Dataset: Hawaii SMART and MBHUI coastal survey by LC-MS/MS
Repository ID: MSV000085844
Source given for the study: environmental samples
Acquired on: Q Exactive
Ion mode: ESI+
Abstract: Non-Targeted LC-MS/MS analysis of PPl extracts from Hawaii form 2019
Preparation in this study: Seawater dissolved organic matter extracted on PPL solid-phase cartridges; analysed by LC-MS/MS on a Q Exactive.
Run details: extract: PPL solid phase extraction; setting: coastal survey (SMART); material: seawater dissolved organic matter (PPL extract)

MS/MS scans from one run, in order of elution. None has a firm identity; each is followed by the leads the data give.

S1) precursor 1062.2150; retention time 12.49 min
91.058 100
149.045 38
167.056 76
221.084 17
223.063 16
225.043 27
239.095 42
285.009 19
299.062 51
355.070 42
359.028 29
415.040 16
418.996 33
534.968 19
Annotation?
Reads as siloxane background ion. (p = 0.95)

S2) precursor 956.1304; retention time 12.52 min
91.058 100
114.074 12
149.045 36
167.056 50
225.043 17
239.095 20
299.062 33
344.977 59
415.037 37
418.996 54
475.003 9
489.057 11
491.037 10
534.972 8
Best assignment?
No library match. No confident formula. Small ions: 149.045 C5H9O5+.

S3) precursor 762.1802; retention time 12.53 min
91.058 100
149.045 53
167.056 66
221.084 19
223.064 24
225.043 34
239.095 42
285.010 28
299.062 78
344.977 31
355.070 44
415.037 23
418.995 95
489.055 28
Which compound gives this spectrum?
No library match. No confident formula. Small ions: 149.045 C5H9O5+.
